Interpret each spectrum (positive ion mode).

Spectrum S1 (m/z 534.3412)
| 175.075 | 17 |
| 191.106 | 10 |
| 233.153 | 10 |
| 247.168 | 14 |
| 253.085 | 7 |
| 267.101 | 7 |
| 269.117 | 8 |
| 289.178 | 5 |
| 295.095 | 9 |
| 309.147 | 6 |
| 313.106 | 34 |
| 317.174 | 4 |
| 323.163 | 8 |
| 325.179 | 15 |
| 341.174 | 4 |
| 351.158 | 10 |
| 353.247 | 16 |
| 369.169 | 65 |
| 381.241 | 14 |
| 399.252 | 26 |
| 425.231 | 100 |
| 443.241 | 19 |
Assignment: Best ion formula, uncertain: C30H48NO7+. Some main peaks are unassigned, so the spectrum may be mixed. Elutes at 10.6 min.

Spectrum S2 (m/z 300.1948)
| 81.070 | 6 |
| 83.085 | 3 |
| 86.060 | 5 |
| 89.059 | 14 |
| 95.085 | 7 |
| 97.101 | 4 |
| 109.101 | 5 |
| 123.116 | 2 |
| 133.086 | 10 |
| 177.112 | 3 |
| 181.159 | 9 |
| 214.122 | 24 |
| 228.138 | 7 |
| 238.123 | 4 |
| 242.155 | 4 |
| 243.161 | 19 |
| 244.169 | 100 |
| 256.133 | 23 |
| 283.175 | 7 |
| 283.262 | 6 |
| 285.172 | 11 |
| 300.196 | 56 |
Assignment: Ion C19H26NO2+, likely [M+H]+ of C19H25NO2; structure open. Elutes at 10.7 min.
Peaks: 81.070 C6H9+; 86.060 C4H8NO+; 95.085 C7H11+; 109.101 C8H13+; 181.159 C12H21O+; 214.122 C14H16NO+; 228.138 C15H18NO+; 243.161 C16H21NO+•; 244.169 C16H22NO+; 256.133 C16H18NO2+; 285.172 C18H23NO2+•; 300.196 C19H26NO2+ precursor

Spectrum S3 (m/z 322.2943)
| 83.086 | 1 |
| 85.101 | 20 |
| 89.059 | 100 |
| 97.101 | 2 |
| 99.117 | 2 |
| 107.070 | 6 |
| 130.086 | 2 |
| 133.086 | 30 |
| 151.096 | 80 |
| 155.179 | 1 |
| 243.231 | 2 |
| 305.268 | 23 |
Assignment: [M+NH4]+ of C17H36O4; a weak lead is 2-[2-(2-undecoxyethoxy)ethoxy]ethanol, CCCCCCCCCCCOCCOCCOCCO or something close to it. Likely class: Organooxygen compounds. Elutes at 10.6 min.
Peaks: 85.101 C6H13+; 107.070 C4H11O3+; 151.096 C6H15O4+; 305.268 C17H37O4+
Structure candidates for C17H36O4 [M+NH4]+, most likely first: 2-[2-(2-undecoxyethoxy)ethoxy]ethanol, CCCCCCCCCCCOCCOCCOCCO (0.69); 2-[2-[2-(9-methyldecoxy)ethoxy]ethoxy]ethanol, CC(C)CCCCCCCCOCCOCCOCCO (0.07); not listed (0.24)

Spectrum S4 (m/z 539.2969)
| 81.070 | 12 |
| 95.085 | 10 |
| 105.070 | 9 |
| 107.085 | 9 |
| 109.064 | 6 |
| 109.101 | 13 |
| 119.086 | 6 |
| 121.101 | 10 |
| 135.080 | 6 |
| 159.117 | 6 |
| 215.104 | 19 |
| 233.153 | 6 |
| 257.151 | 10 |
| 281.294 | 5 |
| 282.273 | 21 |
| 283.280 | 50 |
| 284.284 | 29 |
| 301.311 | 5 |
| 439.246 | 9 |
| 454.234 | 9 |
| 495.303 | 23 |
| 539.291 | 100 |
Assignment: Fragments with one fitting formula: 159.117 C12H15+, 135.080 C9H11O+, 119.086 C9H11+, 109.101 C8H13+, 109.064 C7H9O+, 107.085 C8H11+, 105.070 C8H9+, 95.085 C7H11+, 81.070 C6H9+. Elutes at 10.7 min.

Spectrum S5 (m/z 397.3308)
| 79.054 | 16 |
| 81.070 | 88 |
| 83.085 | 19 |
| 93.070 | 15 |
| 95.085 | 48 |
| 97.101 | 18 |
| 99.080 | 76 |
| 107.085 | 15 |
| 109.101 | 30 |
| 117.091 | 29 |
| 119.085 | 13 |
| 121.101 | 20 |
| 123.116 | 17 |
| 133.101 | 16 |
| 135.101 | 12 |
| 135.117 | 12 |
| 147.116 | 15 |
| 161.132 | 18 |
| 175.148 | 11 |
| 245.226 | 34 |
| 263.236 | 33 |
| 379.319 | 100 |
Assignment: Likely the lipid MG 21:2 (C24H44O4, [M+H]+). Elutes at 10.6 min.
Peaks: 79.054 C6H7+; 81.070 C6H9+; 83.085 C6H11+; 93.070 C7H9+; 95.085 C7H11+; 97.101 C7H13+; 99.080 C6H11O+; 107.085 C8H11+; 109.101 C8H13+; 117.091 C6H13O2+; 119.085 C9H11+; 123.116 C9H15+; 135.101 C6H15O3+; 135.117 C10H15+; 147.116 C11H15+; 161.132 C12H17+; 175.148 C13H19+; 263.236 C18H31O+; 379.319 C24H43O3+

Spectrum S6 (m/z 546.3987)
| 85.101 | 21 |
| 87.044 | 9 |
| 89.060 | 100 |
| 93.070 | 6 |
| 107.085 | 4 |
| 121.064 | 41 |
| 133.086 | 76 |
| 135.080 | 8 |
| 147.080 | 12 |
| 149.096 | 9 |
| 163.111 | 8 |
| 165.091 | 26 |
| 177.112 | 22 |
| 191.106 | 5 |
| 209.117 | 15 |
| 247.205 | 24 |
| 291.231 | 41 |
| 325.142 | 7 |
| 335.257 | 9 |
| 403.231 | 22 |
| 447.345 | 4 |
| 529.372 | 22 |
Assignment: [M+NH4]+ of C29H52O8; a weak lead is CCCCCCCCCc1ccc(OCCOCCOCCOCCOCCOCCOCCO)cc1 or something close to it. Likely class: Benzene and substituted derivatives. Elutes at 10.7 min.
Peaks: 85.101 C6H13+; 87.044 C4H7O2+; 93.070 C7H9+; 121.064 C8H9O+; 135.080 C9H11O+; 147.080 C10H11O+; 149.096 C10H13O+; 163.111 C11H15O+; 165.091 C10H13O2+; 191.106 C12H15O2+; 209.117 C12H17O3+; 247.205 C17H27O+; 291.231 C19H31O2+; 403.231 C20H35O8+; 447.345 C28H47O4+; 529.372 C29H53O8+
Structure candidates for C29H52O8 [M+NH4]+, most likely first: CCCCCCCCCc1ccc(OCCOCCOCCOCCOCCOCCOCCO)cc1 (0.22); CCCCCCC(C)(C)c1ccc(OCCOCCOCCOCCOCCOCCOCCO)cc1 (0.18); not listed (0.60)

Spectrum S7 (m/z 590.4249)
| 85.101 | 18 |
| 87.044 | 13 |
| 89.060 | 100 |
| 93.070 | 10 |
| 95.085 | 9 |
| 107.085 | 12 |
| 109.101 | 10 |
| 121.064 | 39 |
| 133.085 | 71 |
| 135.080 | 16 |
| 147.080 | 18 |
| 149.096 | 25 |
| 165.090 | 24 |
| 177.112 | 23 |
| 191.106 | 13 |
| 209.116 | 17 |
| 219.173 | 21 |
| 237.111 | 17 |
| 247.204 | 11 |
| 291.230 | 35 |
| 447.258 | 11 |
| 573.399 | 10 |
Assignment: [M+NH4]+ of C31H56O9; a weak lead is CCCCCCCCCc1ccc(OCCOCCOCCOCCOCCOCCOCCOCCO)cc1 or something close to it. Likely class: Phenol ethers. Elutes at 10.7 min.
Peaks: 85.101 C6H13+; 87.044 C4H7O2+; 93.070 C7H9+; 95.085 C7H11+; 107.085 C8H11+; 109.101 C8H13+; 121.064 C8H9O+; 135.080 C9H11O+; 147.080 C10H11O+; 149.096 C10H13O+; 165.090 C10H13O2+; 191.106 C12H15O2+; 209.116 C12H17O3+; 219.173 C15H23O+; 237.111 C13H17O4+; 247.204 C17H27O+; 291.230 C19H31O2+; 447.258 C22H39O9+; 573.399 C31H57O9+
Structure candidates for C31H56O9 [M+NH4]+, most likely first: CCCCCCCCCc1ccc(OCCOCCOCCOCCOCCOCCOCCOCCO)cc1 (0.30); CCCCCCC(C)(C)c1ccc(OCCOCCOCCOCCOCCOCCOCCOCCO)cc1 (0.20); not listed (0.50)

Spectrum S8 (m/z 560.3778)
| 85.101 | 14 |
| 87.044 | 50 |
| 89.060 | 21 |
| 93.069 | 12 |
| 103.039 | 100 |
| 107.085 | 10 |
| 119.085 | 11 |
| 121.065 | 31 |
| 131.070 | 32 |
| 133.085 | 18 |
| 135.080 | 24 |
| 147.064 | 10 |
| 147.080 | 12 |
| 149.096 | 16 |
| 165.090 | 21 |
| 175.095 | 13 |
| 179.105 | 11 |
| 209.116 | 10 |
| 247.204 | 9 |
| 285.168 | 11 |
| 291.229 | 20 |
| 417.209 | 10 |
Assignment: [M+NH4]+ of C29H50O9; a weak lead is CCCCCCCCCc1ccc(OCCOCCOCCOCCOCCOCCOCC(=O)O)cc1 or something close to it. Elutes at 10.6 min.
Peaks: 85.101 C6H13+; 87.044 C4H7O2+; 89.060 C4H9O2+; 93.069 C7H9+; 103.039 C4H7O3+; 107.085 C8H11+; 119.085 C9H11+; 121.065 C8H9O+; 131.070 C6H11O3+; 135.080 C9H11O+; 147.064 C6H11O4+; 147.080 C10H11O+; 149.096 C10H13O+; 165.090 C10H13O2+; 175.095 C8H15O4+; 179.105 C11H15O2+; 209.116 C12H17O3+; 285.168 C15H25O5+
Structure candidates for C29H50O9 [M+NH4]+, most likely first: CCCCCCCCCc1ccc(OCCOCCOCCOCCOCCOCCOCC(=O)O)cc1 (0.36); CCC(C)CCC(CC)c1ccc(OCCOCCOCCOCCOCCOCCOCC(=O)O)cc1 (0.08); not listed (0.56)

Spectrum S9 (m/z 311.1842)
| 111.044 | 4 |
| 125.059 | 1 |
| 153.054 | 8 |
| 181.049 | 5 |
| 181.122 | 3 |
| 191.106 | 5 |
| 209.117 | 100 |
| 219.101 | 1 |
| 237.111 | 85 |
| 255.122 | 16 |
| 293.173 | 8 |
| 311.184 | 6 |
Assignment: Best ion formula, uncertain: C17H27O5+. Elutes at 10.7 min.
Peaks: 111.044 C6H7O2+; 153.054 C8H9O3+; 181.049 C9H9O4+; 191.106 C12H15O2+; 209.117 C12H17O3+; 237.111 C13H17O4+; 255.122 C13H19O5+; 293.173 C17H25O4+; 311.184 C17H27O5+ precursor

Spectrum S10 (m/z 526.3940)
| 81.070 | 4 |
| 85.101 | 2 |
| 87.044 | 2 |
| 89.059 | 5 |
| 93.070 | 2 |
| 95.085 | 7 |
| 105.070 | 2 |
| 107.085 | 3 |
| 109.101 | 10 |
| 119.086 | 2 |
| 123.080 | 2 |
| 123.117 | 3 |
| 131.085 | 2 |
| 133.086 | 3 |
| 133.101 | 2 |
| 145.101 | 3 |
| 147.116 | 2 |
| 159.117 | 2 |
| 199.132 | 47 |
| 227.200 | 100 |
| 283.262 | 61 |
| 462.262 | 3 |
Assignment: [M+NH4]+ of C26H52O9; a weak lead is CCCCCCCCCCCC(=O)OCCOCCOCCOCCOCCOCCOCCO or something close to it. A better scan would help confirm this. Elutes at 10.6 min.
Peaks: 89.059 C4H9O2+; 95.085 C7H11+; 109.101 C8H13+; 199.132 C11H19O3+; 227.200 C14H27O2+; 283.262 C18H35O2+
Structure candidates for C26H52O9 [M+NH4]+, most likely first: CCCCCCCCCCCC(=O)OCCOCCOCCOCCOCCOCCOCCO (0.52); not listed (0.48)

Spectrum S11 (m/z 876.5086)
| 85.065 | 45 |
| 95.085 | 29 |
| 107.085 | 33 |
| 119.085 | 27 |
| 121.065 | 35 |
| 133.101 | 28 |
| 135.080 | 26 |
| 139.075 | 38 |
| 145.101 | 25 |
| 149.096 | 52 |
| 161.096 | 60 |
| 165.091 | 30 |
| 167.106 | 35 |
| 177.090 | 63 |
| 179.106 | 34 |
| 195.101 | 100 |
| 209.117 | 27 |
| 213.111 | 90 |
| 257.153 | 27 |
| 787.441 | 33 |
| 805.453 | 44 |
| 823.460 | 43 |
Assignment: [M+NH4]+ of C47H70O14; a weak lead is CC1=CC(C)CC2(C)CCC(O2)C23CCC(C)(CC(O2)C2OC(C)(CC2=O)C2OC4(CCCC(O4)C(C)C(=O)OC4CC(C5(O)OCCC(C)C5O)OC4C=C1)CCC2O)O3 or something close to it. Elutes at 10.6 min.
Peaks: 85.065 C5H9O+; 95.085 C7H11+; 107.085 C8H11+; 119.085 C9H11+; 121.065 C8H9O+; 135.080 C9H11O+; 139.075 C8H11O2+; 149.096 C10H13O+; 161.096 C11H13O+; 165.091 C10H13O2+; 167.106 C10H15O2+; 177.090 C11H13O2+; 179.106 C11H15O2+; 195.101 C11H15O3+; 209.117 C12H17O3+; 213.111 C11H17O4+; 257.153 C17H21O2+; 787.441 C47H63O10+; 805.453 C47H65O11+; 823.460 C47H67O12+

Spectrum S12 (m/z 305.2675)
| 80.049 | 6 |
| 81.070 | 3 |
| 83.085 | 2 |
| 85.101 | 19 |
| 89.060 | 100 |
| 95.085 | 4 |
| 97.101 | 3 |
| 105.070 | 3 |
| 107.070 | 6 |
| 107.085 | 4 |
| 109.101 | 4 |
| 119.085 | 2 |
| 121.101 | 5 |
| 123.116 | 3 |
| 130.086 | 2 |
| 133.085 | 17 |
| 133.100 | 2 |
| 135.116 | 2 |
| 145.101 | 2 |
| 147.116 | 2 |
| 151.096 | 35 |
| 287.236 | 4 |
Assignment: [M+H]+ of C17H36O4; a weak lead is 2-[2-(2-undecoxyethoxy)ethoxy]ethanol, CCCCCCCCCCCOCCOCCOCCO or something close to it. Likely class: Organooxygen compounds. Elutes at 10.6 min.
Peaks: 85.101 C6H13+; 95.085 C7H11+; 107.070 C4H11O3+; 151.096 C6H15O4+
Structure candidates for C17H36O4 [M+H]+, most likely first: 2-[2-(2-undecoxyethoxy)ethoxy]ethanol, CCCCCCCCCCCOCCOCCOCCO (0.69); 2-[2-[2-(8-methyldecoxy)ethoxy]ethoxy]ethanol, CCC(C)CCCCCCCOCCOCCOCCO (0.03); not listed (0.28)

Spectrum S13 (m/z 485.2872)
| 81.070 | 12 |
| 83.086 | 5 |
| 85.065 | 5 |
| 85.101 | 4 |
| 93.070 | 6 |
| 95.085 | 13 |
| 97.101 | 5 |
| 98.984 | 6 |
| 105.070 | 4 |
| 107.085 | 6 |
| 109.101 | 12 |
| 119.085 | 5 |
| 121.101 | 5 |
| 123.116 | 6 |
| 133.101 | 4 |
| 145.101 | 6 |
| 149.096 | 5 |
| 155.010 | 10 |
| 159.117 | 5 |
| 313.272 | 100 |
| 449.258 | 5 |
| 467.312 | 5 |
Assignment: Likely the lipid LPG 16:0 (C22H45O9P, [M+H]+). Elutes at 10.6 min.
Peaks: 81.070 C6H9+; 83.086 C6H11+; 85.065 C5H9O+; 85.101 C6H13+; 93.070 C7H9+; 95.085 C7H11+; 97.101 C7H13+; 98.984 H4O4P+; 105.070 C8H9+; 107.085 C8H11+; 109.101 C8H13+; 119.085 C9H11+; 123.116 C9H15+; 149.096 C10H13O+; 155.010 C3H8O5P+; 159.117 C12H15+; 313.272 C19H37O3+

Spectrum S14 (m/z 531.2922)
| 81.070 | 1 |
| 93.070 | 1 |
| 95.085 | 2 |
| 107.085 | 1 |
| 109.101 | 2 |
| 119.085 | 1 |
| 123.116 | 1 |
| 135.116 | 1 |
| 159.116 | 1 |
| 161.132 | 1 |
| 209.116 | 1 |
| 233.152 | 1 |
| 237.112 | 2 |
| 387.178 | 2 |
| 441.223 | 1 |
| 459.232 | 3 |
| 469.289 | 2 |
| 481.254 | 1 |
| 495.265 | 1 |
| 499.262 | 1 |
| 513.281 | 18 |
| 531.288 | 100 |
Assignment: Neutral losses: H2O to 513.281. Fragments with one fitting formula: 161.132 C12H17+, 159.116 C12H15+, 135.116 C10H15+, 123.116 C9H15+, 119.085 C9H11+, 109.101 C8H13+, 107.085 C8H11+, 95.085 C7H11+, 93.070 C7H9+, 81.070 C6H9+. Elutes at 10.6 min.

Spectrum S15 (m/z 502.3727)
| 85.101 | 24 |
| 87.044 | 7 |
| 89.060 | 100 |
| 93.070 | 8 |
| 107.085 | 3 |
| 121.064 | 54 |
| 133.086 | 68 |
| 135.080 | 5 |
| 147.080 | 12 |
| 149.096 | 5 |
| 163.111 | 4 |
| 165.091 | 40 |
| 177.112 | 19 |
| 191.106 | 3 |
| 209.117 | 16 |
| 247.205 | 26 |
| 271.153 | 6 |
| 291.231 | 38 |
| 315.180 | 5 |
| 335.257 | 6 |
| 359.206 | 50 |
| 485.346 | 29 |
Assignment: [M+NH4]+ of C27H48O7; a weak lead is CCCCCCCCCc1ccc(OCCOCCOCCOCCOCCOCCO)cc1 or something close to it. Likely class: Benzene and substituted derivatives. Elutes at 10.7 min.
Peaks: 85.101 C6H13+; 87.044 C4H7O2+; 93.070 C7H9+; 121.064 C8H9O+; 135.080 C9H11O+; 147.080 C10H11O+; 149.096 C10H13O+; 163.111 C11H15O+; 165.091 C10H13O2+; 209.117 C12H17O3+; 247.205 C17H27O+; 271.153 C14H23O5+; 315.180 C16H27O6+; 359.206 C18H31O7+; 485.346 C27H49O7+
Structure candidates for C27H48O7 [M+NH4]+, most likely first: CCCCCCC(C)(C)c1ccc(OCCOCCOCCOCCOCCOCCO)cc1 (0.21); CCCCCCCCCc1ccc(OCCOCCOCCOCCOCCOCCO)cc1 (0.14); not listed (0.65)
